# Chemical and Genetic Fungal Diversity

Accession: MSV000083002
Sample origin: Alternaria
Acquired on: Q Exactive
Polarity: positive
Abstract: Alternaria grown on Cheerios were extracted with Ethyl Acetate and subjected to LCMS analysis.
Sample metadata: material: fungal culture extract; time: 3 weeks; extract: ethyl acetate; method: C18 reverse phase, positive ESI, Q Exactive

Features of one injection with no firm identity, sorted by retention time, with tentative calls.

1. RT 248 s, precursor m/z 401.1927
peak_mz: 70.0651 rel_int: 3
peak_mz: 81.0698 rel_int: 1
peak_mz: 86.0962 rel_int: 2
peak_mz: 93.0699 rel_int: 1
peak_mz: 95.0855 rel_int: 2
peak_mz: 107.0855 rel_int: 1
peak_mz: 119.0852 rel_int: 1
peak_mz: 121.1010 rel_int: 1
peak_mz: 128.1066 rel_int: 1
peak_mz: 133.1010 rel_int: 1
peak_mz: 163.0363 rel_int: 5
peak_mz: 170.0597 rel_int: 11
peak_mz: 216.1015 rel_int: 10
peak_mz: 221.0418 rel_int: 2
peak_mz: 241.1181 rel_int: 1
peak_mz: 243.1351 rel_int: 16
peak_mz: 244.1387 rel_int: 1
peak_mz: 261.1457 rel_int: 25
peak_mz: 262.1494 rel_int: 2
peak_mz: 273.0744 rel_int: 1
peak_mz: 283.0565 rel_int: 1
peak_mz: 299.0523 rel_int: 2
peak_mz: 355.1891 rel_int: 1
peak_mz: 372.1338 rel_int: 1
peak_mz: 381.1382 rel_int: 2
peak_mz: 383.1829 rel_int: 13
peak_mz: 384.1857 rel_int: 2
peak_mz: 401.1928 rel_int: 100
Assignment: Losses from the precursor: H2O to 383.1829. Low-mass fragments fit 133.1010 C10H13+, 128.1066 C7H14NO+, 119.0852 C9H11+, 107.0855 C8H11+, 95.0855 C7H11+, 93.0699 C7H9+, 86.0962 C5H12N+, 81.0698 C6H9+, 70.0651 C4H8N+.

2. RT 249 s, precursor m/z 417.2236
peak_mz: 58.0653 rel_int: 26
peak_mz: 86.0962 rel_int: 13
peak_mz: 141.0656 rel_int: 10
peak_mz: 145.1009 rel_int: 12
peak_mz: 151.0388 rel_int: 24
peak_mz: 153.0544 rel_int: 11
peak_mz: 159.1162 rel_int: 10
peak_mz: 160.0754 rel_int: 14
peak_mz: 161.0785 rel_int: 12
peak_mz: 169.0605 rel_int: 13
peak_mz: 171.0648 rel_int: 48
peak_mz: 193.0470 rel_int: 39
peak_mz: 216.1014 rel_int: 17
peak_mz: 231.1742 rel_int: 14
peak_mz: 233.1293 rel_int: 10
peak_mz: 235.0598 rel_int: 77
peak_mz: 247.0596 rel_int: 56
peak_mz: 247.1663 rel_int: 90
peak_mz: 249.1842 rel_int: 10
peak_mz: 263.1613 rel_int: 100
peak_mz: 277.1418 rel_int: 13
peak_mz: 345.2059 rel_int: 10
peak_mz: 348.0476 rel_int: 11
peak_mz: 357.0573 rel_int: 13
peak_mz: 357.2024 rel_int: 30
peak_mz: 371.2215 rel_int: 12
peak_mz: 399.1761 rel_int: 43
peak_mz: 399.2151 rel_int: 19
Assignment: Losses from the precursor: C2H4O2 to 357.2024. Low-mass fragments fit 171.0648 C8H11O4+, 169.0605 C7H9N2O3+, 159.1162 C12H15+, 153.0544 C8H9O3+, 145.1009 C11H13+, 141.0656 C6H9N2O2+, 86.0962 C5H12N+, 58.0653 C3H8N+.

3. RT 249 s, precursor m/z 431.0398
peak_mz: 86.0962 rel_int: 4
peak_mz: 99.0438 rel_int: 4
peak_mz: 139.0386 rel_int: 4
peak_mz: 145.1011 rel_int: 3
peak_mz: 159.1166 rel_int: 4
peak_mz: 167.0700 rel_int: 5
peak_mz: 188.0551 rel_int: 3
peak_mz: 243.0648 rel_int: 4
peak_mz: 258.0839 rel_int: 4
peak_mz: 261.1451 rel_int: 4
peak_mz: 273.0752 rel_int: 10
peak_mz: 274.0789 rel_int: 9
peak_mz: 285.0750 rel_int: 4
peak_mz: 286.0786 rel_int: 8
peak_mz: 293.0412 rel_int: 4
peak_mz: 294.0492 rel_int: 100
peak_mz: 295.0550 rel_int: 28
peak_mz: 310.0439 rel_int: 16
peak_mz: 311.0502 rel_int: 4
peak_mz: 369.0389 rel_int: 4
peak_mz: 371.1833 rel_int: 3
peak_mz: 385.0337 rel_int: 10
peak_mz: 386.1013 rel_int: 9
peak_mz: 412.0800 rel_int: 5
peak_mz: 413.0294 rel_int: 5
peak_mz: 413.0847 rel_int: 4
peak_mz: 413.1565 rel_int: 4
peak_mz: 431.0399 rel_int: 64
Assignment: Ranked ion formulas (unconfirmed): C16H17ClN2O8P+, score 0.09.

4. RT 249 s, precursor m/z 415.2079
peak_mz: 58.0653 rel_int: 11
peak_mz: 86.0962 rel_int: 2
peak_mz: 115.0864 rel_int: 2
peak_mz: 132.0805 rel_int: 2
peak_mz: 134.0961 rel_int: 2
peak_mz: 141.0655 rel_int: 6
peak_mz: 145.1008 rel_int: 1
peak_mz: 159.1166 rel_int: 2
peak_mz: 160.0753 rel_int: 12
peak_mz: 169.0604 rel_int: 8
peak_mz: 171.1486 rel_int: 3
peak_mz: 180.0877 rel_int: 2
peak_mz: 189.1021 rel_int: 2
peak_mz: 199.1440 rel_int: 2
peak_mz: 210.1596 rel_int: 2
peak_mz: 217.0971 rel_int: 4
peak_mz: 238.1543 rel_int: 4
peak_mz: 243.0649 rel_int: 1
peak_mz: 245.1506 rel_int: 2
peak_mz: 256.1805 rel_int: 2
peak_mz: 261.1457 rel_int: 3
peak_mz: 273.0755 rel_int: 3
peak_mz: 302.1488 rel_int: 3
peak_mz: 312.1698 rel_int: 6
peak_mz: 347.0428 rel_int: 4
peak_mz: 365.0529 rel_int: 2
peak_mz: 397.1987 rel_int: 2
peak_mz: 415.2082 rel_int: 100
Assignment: Ranked ion formulas (unconfirmed): C20H27N6O4+, score 0.69. The first would be C20H26N6O4 as [M+H]+. Assuming C20H27N6O4+: fragments: 397.1987 C20H25N6O3+, 312.1698 C18H22N3O2+, 302.1488 C16H20N3O3+, 261.1457 C12H17N6O+, 256.1805 C16H22N3+, 245.1506 C12H17N6+, 243.0649 C14H11O4+, 238.1543 C12H20N3O2+, 217.0971 C12H13N2O2+, 210.1596 C11H20N3O+, 199.1440 C10H19N2O2+, 189.1021 C11H13N2O+, 180.0877 C7H10N5O+, 171.1486 C9H19N2O+, 169.0604 C7H9N2O3+, 160.0753 C10H10NO+, 159.1166 C12H15+, 145.1008 C11H13+, 141.0655 C6H9N2O2+, 134.0961 C9H12N+, 132.0805 C9H10N+, 115.0864 C5H11N2O+, 86.0962 C5H12N+, 58.0653 C3H8N+. Losses from the precursor: H2O to 397.1987.

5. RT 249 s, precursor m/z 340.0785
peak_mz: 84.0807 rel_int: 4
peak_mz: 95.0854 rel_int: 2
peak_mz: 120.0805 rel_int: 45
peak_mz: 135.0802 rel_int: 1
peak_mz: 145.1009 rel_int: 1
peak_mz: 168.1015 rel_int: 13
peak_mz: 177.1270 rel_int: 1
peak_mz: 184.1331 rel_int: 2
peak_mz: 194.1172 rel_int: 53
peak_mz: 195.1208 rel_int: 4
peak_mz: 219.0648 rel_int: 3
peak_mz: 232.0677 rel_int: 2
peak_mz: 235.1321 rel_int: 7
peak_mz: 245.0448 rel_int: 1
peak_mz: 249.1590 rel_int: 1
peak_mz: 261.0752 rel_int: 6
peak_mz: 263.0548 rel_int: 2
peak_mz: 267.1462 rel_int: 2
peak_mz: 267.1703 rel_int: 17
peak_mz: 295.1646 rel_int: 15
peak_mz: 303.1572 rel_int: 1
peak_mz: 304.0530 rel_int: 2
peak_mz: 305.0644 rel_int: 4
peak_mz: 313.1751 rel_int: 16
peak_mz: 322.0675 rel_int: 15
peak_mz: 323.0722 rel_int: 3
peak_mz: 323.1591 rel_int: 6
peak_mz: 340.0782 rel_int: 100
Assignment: Tentative composition C16H15NNaO6+.

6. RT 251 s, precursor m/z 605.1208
peak_mz: 136.0616 rel_int: 4
peak_mz: 148.0390 rel_int: 4
peak_mz: 151.0386 rel_int: 2
peak_mz: 247.0592 rel_int: 4
peak_mz: 273.0751 rel_int: 6
peak_mz: 285.0747 rel_int: 3
peak_mz: 287.0699 rel_int: 3 annotation: C19H11O3+
peak_mz: 296.0909 rel_int: 2
peak_mz: 315.0644 rel_int: 8 annotation: C20H11O4+
peak_mz: 316.0709 rel_int: 2
peak_mz: 340.0804 rel_int: 2
peak_mz: 394.0909 rel_int: 5
peak_mz: 395.0941 rel_int: 1
peak_mz: 485.1160 rel_int: 2
peak_mz: 498.0877 rel_int: 3
peak_mz: 513.1112 rel_int: 57
peak_mz: 514.1149 rel_int: 9
peak_mz: 526.0828 rel_int: 6
peak_mz: 541.1064 rel_int: 51
peak_mz: 542.1074 rel_int: 8
peak_mz: 554.0776 rel_int: 4
peak_mz: 559.1163 rel_int: 4 annotation: C37H19O6+ (loss of CH2O2)
peak_mz: 563.2798 rel_int: 1
peak_mz: 569.1006 rel_int: 37
peak_mz: 570.1050 rel_int: 6
peak_mz: 587.1117 rel_int: 39
peak_mz: 588.1153 rel_int: 6
peak_mz: 605.1219 rel_int: 100 annotation: C38H21O8+ (precursor)
Assignment: Tentative composition C38H21O8+. Confidence 0.51.

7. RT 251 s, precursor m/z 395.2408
peak_mz: 81.0698 rel_int: 9 annotation: C6H9+
peak_mz: 95.0490 rel_int: 9 annotation: C6H7O+
peak_mz: 95.0853 rel_int: 9 annotation: C7H11+
peak_mz: 107.0854 rel_int: 10 annotation: C8H11+
peak_mz: 109.1010 rel_int: 13 annotation: C8H13+
peak_mz: 111.0439 rel_int: 8 annotation: C6H7O2+
peak_mz: 119.0854 rel_int: 8 annotation: C9H11+
peak_mz: 121.1009 rel_int: 12
peak_mz: 123.0438 rel_int: 11 annotation: C7H7O2+
peak_mz: 125.0959 rel_int: 6 annotation: C8H13O+
peak_mz: 133.1010 rel_int: 8 annotation: C10H13+
peak_mz: 139.0387 rel_int: 10 annotation: C7H7O3+
peak_mz: 145.1010 rel_int: 12 annotation: C11H13+
peak_mz: 147.1165 rel_int: 8 annotation: C11H15+
peak_mz: 153.0543 rel_int: 12 annotation: C8H9O3+
peak_mz: 157.0494 rel_int: 6 annotation: C7H9O4+
peak_mz: 159.1164 rel_int: 7 annotation: C12H15+
peak_mz: 161.0957 rel_int: 6 annotation: C11H13O+
peak_mz: 187.1478 rel_int: 9 annotation: C14H19+
peak_mz: 189.1635 rel_int: 6 annotation: C14H21+
peak_mz: 205.1582 rel_int: 6 annotation: C14H21O+
peak_mz: 210.0369 rel_int: 8
peak_mz: 310.1412 rel_int: 6 annotation: C16H22O6+•
peak_mz: 327.1949 rel_int: 7 annotation: C21H27O3+ (loss of CH8O3)
peak_mz: 354.1669 rel_int: 32
peak_mz: 359.2215 rel_int: 13 annotation: C22H31O4+ (loss of 2 H2O)
peak_mz: 377.2322 rel_int: 28 annotation: C22H33O5+ (loss of H2O)
peak_mz: 395.2409 rel_int: 100 annotation: C22H35O6+ (precursor)
Assignment: C22H35O6+; most likely C22H34O6 as [M+H]+. No structure assigned. Likely class: Prenol lipids. A better scan would help confirm this. Confidence 0.86.
Possible structures for C22H34O6 [M+H]+ (probability): Guignardone W, COC1CC(O)C2=C(CC3C(C(C)=CCC(O)C(C)(C)O)CCC3(C)O2)C1=O 19%; not listed 81%

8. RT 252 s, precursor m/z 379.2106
peak_mz: 95.0490 rel_int: 22 annotation: C6H7O+
peak_mz: 95.0853 rel_int: 20 annotation: C7H11+
peak_mz: 107.0853 rel_int: 28 annotation: C8H11+
peak_mz: 109.1009 rel_int: 23 annotation: C8H13+
peak_mz: 119.0853 rel_int: 28 annotation: C9H11+
peak_mz: 123.0438 rel_int: 42 annotation: C7H7O2+
peak_mz: 133.1009 rel_int: 27 annotation: C10H13+
peak_mz: 141.0543 rel_int: 26 annotation: C7H9O3+
peak_mz: 145.1009 rel_int: 34 annotation: C11H13+
peak_mz: 147.1165 rel_int: 23 annotation: C11H15+
peak_mz: 159.1164 rel_int: 27 annotation: C12H15+
peak_mz: 177.0906 rel_int: 36 annotation: C11H13O2+
peak_mz: 186.1122 rel_int: 62
peak_mz: 187.1477 rel_int: 22 annotation: C14H19+
peak_mz: 201.1633 rel_int: 20 annotation: C15H21+
peak_mz: 203.1429 rel_int: 21 annotation: C14H19O+
peak_mz: 221.1528 rel_int: 26 annotation: C14H21O2+
peak_mz: 241.1222 rel_int: 18
peak_mz: 271.0599 rel_int: 21
peak_mz: 325.1789 rel_int: 41 annotation: C21H25O3+ (loss of 3 H2O)
peak_mz: 343.0454 rel_int: 100
peak_mz: 343.1892 rel_int: 61 annotation: C21H27O4+ (loss of 2 H2O)
peak_mz: 344.0411 rel_int: 24
peak_mz: 360.1485 rel_int: 23
peak_mz: 361.0573 rel_int: 35
peak_mz: 361.1537 rel_int: 18
peak_mz: 361.1996 rel_int: 54 annotation: C21H29O5+ (loss of H2O)
peak_mz: 379.2092 rel_int: 84 annotation: C21H31O6+ (precursor)
Assignment: C21H31O6+; most likely C21H30O6 as [M+H]+. No structure assigned. A better scan would help confirm this. Confidence 0.74.

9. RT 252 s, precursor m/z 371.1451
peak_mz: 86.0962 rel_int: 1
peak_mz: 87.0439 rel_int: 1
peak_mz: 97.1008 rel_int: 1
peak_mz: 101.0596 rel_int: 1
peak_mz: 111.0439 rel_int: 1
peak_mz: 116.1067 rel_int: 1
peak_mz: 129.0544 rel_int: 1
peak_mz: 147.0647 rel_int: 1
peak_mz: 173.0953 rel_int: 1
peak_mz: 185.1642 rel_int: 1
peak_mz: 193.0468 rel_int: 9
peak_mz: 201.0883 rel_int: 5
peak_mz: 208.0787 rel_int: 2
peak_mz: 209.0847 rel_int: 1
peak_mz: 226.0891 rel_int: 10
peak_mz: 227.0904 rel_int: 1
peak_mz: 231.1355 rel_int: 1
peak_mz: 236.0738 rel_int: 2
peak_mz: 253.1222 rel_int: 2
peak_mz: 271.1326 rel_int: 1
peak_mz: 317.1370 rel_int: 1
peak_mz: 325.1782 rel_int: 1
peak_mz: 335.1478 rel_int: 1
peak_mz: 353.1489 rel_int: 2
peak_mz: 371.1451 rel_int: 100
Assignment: Low-mass fragments fit 147.0647 C6H11O4+, 129.0544 C6H9O3+, 116.1067 C6H14NO+, 111.0439 C6H7O2+, 101.0596 C5H9O2+, 97.1008 C7H13+, 87.0439 C4H7O2+, 86.0962 C5H12N+.

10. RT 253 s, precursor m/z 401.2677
peak_mz: 81.0697 rel_int: 48 annotation: C6H9+
peak_mz: 93.0697 rel_int: 43 annotation: C7H9+
peak_mz: 95.0853 rel_int: 62 annotation: C7H11+
peak_mz: 100.0755 rel_int: 20
peak_mz: 105.0696 rel_int: 30 annotation: C8H9+
peak_mz: 107.0853 rel_int: 46 annotation: C8H11+
peak_mz: 109.1009 rel_int: 39 annotation: C8H13+
peak_mz: 119.0853 rel_int: 37 annotation: C9H11+
peak_mz: 121.1009 rel_int: 40
peak_mz: 123.0801 rel_int: 26 annotation: C8H11O+
peak_mz: 133.1009 rel_int: 42 annotation: C10H13+
peak_mz: 135.1164 rel_int: 29 annotation: C10H15+
peak_mz: 145.1008 rel_int: 33 annotation: C11H13+
peak_mz: 147.1165 rel_int: 29 annotation: C11H15+
peak_mz: 151.0750 rel_int: 24 annotation: C9H11O2+
peak_mz: 157.1008 rel_int: 22 annotation: C12H13+
peak_mz: 159.1165 rel_int: 37 annotation: C12H15+
peak_mz: 161.1321 rel_int: 26 annotation: C12H17+
peak_mz: 170.0596 rel_int: 30
peak_mz: 173.1320 rel_int: 24 annotation: C13H17+
peak_mz: 213.1632 rel_int: 22 annotation: C16H21+
peak_mz: 216.1014 rel_int: 25
peak_mz: 243.1351 rel_int: 100
peak_mz: 261.1455 rel_int: 93
peak_mz: 365.2468 rel_int: 34 annotation: C25H33O2+ (loss of 2 H2O)
peak_mz: 383.1822 rel_int: 44
peak_mz: 383.2580 rel_int: 41 annotation: C25H35O3+ (loss of H2O)
peak_mz: 401.2687 rel_int: 48 annotation: C25H37O4+ (precursor)
Assignment: The ion is C25H37O4+. Confidence 1.00.

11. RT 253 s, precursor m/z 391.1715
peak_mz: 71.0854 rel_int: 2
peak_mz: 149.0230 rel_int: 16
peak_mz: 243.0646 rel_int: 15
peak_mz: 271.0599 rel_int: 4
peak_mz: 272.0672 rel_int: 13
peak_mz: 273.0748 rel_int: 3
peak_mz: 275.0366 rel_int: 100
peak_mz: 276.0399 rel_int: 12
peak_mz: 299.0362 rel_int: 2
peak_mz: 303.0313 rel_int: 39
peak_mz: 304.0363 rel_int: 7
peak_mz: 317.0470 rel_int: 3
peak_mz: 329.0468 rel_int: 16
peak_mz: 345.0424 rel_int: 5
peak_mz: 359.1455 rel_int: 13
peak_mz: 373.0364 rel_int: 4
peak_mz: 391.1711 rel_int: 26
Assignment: The ion is C19H28NaO7+. A better scan would help confirm this. Some main peaks are unassigned, so the spectrum may be mixed.

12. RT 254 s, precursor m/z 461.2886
peak_mz: 67.0542 rel_int: 8 annotation: C5H7+
peak_mz: 85.0646 rel_int: 29 annotation: C5H9O+
peak_mz: 95.0489 rel_int: 9 annotation: C6H7O+
peak_mz: 95.0852 rel_int: 6 annotation: C7H11+
peak_mz: 109.0646 rel_int: 6 annotation: C7H9O+
peak_mz: 113.0595 rel_int: 23 annotation: C6H9O2+
peak_mz: 123.0801 rel_int: 12 annotation: C8H11O+
peak_mz: 173.0957 rel_int: 7 annotation: C12H13O+
peak_mz: 265.1582 rel_int: 12
peak_mz: 273.0751 rel_int: 8
peak_mz: 283.1686 rel_int: 17 annotation: C19H23O2+
peak_mz: 295.2043 rel_int: 10 annotation: C21H27O+
peak_mz: 311.1997 rel_int: 14 annotation: C21H27O2+
peak_mz: 313.2155 rel_int: 9 annotation: C21H29O2+
peak_mz: 329.2104 rel_int: 6 annotation: C21H29O3+
peak_mz: 337.2154 rel_int: 14
peak_mz: 357.2051 rel_int: 6 annotation: C22H29O4+
peak_mz: 385.2364 rel_int: 8 annotation: C24H33O4+ (loss of C3H8O2)
peak_mz: 389.2464 rel_int: 14 annotation: C27H33O2+ (loss of H8O4)
peak_mz: 401.1928 rel_int: 8
peak_mz: 407.2569 rel_int: 52 annotation: C27H35O3+ (loss of 3 H2O)
peak_mz: 408.2606 rel_int: 8
peak_mz: 425.2675 rel_int: 100 annotation: C27H37O4+ (loss of 2 H2O)
peak_mz: 426.2710 rel_int: 18
peak_mz: 443.0528 rel_int: 7
peak_mz: 443.2775 rel_int: 51 annotation: C27H39O5+ (loss of H2O)
peak_mz: 444.2808 rel_int: 8
peak_mz: 461.2881 rel_int: 73 annotation: C27H41O6+ (precursor)
Assignment: C27H41O6+; most likely C27H40O6 as [M+H]+. No structure assigned. Confidence 0.76.

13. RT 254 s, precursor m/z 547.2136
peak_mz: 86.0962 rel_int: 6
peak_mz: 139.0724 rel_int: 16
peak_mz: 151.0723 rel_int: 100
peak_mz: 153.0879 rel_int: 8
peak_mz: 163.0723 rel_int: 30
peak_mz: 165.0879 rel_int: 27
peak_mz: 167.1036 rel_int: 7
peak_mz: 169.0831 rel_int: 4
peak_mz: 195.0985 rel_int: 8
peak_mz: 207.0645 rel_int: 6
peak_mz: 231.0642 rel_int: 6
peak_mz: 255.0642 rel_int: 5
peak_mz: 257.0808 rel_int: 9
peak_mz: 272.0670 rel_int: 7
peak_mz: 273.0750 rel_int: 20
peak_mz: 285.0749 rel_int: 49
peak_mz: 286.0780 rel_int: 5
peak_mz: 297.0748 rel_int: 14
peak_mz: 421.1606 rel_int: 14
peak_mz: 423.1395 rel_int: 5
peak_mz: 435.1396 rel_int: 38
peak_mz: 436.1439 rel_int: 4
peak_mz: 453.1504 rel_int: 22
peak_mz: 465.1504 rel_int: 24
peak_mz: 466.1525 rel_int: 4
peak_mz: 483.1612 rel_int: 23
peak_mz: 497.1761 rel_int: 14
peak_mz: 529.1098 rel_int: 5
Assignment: Tentative composition C28H35O11+. A better scan would help confirm this.

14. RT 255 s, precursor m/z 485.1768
peak_mz: 139.0723 rel_int: 5 annotation: C6H12NaO2+
peak_mz: 151.0723 rel_int: 100 annotation: C7H12NaO2+
peak_mz: 152.0773 rel_int: 2
peak_mz: 153.0879 rel_int: 8 annotation: C7H14NaO2+
peak_mz: 163.0723 rel_int: 4 annotation: C8H12NaO2+
peak_mz: 183.0985 rel_int: 26 annotation: C8H16NaO3+
peak_mz: 195.0984 rel_int: 3
peak_mz: 197.1153 rel_int: 3
peak_mz: 215.1246 rel_int: 3
peak_mz: 271.0594 rel_int: 39 annotation: C15H11O5+
peak_mz: 272.0634 rel_int: 4
peak_mz: 273.0752 rel_int: 3
peak_mz: 285.0750 rel_int: 5 annotation: C16H13O5+
peak_mz: 421.1243 rel_int: 24
peak_mz: 422.1267 rel_int: 4
peak_mz: 423.1398 rel_int: 7 annotation: C22H24NaO7+ (loss of C2H6O2)
peak_mz: 453.1505 rel_int: 21 annotation: C23H26NaO8+ (loss of CH4O)
peak_mz: 454.1530 rel_int: 3
Assignment: Tentative composition C24H30NaO9+. Another ion of the same compound would help confirm this. Confidence 0.72.

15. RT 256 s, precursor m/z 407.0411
peak_mz: 231.0646 rel_int: 27 annotation: C13H11O4+
peak_mz: 242.0567 rel_int: 14 annotation: C14H10O4+•
peak_mz: 244.0724 rel_int: 14 annotation: C14H12O4+•
peak_mz: 245.0260 rel_int: 20 annotation: C13H9O3S+
peak_mz: 271.0622 rel_int: 25
peak_mz: 273.0211 rel_int: 45 annotation: C14H9O4S+
peak_mz: 275.0362 rel_int: 51 annotation: C14H11O4S+
peak_mz: 287.0579 rel_int: 79
peak_mz: 288.0620 rel_int: 92 annotation: C15H12O6+•
peak_mz: 291.0314 rel_int: 31 annotation: C14H11O5S+
peak_mz: 299.0690 rel_int: 14
peak_mz: 301.0164 rel_int: 50 annotation: C15H9O5S+
peak_mz: 302.0226 rel_int: 21
peak_mz: 303.0309 rel_int: 14 annotation: C15H11O5S+
peak_mz: 315.0313 rel_int: 38 annotation: C16H11O5S+ (loss of C2H4O4)
peak_mz: 316.0716 rel_int: 52
peak_mz: 319.0261 rel_int: 69 annotation: C15H11O6S+ (loss of C3H4O3)
peak_mz: 333.0417 rel_int: 17 annotation: C16H13O6S+ (loss of C2H2O3)
peak_mz: 343.0257 rel_int: 21 annotation: C17H11O6S+ (loss of CH2O2 + H2O)
peak_mz: 345.0414 rel_int: 16 annotation: C17H13O6S+ (loss of CH2O3)
peak_mz: 357.1297 rel_int: 65
peak_mz: 361.0365 rel_int: 18 annotation: C17H13O7S+ (loss of CH2O2)
peak_mz: 375.1403 rel_int: 43
peak_mz: 388.0469 rel_int: 12
peak_mz: 389.0311 rel_int: 100 annotation: C18H13O8S+ (loss of H2O)
peak_mz: 389.1523 rel_int: 29
peak_mz: 390.0351 rel_int: 15
peak_mz: 407.0442 rel_int: 37 annotation: C18H15O9S+ (precursor)
Assignment: Tentative composition C18H15O9S+. Confidence 0.77.
